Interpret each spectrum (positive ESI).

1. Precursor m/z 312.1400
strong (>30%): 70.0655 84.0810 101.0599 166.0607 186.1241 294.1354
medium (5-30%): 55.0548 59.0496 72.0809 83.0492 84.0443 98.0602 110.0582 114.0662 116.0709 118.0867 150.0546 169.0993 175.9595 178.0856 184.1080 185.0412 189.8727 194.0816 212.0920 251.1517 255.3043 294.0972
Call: Low-mass fragments fit 118.0867 C5H12NO2+, 116.0709 C5H10NO2+, 114.0662 C4H8N3O+, 101.0599 C5H9O2+, 98.0602 C5H8NO+, 84.0810 C5H10N+, 84.0443 C4H6NO+, 83.0492 C5H7O+, 72.0809 C4H10N+, 70.0655 C4H8N+, 59.0496 C3H7O+, 55.0548 C4H7+. Tentative formulas, best first: C10H22N3O8+, score 0.26. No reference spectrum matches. Retention 27 s.

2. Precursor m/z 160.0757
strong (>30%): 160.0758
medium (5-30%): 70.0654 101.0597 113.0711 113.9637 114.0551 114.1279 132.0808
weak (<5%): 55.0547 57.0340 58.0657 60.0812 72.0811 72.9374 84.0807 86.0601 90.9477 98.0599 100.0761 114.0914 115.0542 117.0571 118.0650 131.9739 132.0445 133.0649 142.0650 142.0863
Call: Likely formula C10H9NO ([M+H]+, ion C10H10NO+). Retention 28 s.

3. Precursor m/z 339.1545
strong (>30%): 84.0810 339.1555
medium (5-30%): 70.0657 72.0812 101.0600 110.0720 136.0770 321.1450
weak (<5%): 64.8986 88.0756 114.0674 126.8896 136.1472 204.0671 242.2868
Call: Likely formula C16H22N2O6 ([M+H]+, ion C16H23N2O6+). This scan alone may not settle the call. Retention 29 s.
Annotated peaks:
  m/z 70.0657 C4H8N+
  m/z 72.0812 C4H10N+
  m/z 84.0810 C5H10N+
  m/z 88.0756 C4H10NO+
  m/z 101.0600 C5H9O2+
  m/z 321.1450 C16H21N2O5+ (loss of H2O)
  m/z 339.1555 C16H23N2O6+ (precursor)

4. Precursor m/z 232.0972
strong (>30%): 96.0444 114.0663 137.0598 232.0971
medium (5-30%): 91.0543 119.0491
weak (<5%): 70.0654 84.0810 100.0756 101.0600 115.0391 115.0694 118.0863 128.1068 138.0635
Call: Ion formula probably C13H14NO3+. Retention 29 s.
Annotated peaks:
  m/z 91.0543 C7H7+ (loss of C6H7NO3)
  m/z 96.0444 C5H6NO+ (loss of C8H8O2)
  m/z 119.0491 C8H7O+ (loss of C5H7NO2)
  m/z 137.0598 C8H9O2+ (loss of C5H5NO)
  m/z 232.0971 C13H14NO3+ (precursor)
Structure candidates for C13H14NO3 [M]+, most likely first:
  Oc1ccc[n+](CCc2ccc(O)c(O)c2)c1 (in silico), p=0.18
  not listed, p=0.82

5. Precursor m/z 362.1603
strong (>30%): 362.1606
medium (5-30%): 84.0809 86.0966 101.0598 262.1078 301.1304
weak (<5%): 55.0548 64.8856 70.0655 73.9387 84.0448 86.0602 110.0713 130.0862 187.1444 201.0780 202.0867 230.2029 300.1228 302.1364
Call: Tentative formulas, best first: C19H24NO6+, score 0.82. Under C19H24NO6+: assigned ions: 300.1228 C17H18NO4+, 262.1078 C14H16NO4+, 202.0867 C12H12NO2+, 101.0598 C5H9O2+, 55.0548 C4H7+. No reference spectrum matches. Retention 30 s.

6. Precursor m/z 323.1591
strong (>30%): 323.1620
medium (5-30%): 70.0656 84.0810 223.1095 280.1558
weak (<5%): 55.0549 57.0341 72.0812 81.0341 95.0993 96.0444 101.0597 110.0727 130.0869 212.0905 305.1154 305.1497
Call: Mass differences fit H2O to 305.1497. Low-mass fragments fit 130.0869 C6H12NO2+, 101.0597 C5H9O2+, 96.0444 C5H6NO+, 84.0810 C5H10N+, 81.0341 C5H5O+, 72.0812 C4H10N+, 70.0656 C4H8N+, 57.0341 C3H5O+, 55.0549 C4H7+. Formula: undetermined. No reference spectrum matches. Retention 31 s.

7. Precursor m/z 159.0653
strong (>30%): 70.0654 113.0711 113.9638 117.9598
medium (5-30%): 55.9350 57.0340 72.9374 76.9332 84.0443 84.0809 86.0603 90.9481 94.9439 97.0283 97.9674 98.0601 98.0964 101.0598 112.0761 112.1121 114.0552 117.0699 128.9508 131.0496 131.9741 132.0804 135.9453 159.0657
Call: Low-mass fragments fit 114.0552 C5H8NO2+, 113.0711 C5H9N2O+, 101.0598 C5H9O2+, 98.0601 C5H8NO+, 97.0283 C5H5O2+, 86.0603 C4H8NO+, 84.0443 C4H6NO+, 57.0340 C3H5O+. Formula: undetermined. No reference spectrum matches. Retention 31 s.

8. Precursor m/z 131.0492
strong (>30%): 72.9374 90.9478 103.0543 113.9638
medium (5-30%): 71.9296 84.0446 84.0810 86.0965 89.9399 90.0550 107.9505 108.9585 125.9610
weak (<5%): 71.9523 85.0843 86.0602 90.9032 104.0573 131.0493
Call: Mass differences fit CO to 103.0543. Low-mass fragments fit 103.0543 C8H7+, 84.0810 C5H10N+. Formula: undetermined. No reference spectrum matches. Retention 32 s.

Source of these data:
Organism: Rattus norvegicus
Mass spectrometer: Q Exactive
Sample: setting: site MI; method: C18 reverse phase, positive mode, Q Exactive; material: cecum; extract: 50% MeOH
Data set: CMI - SEED - Cecum Metabolomics
Keywords: rat, cecum, SEED, CMI
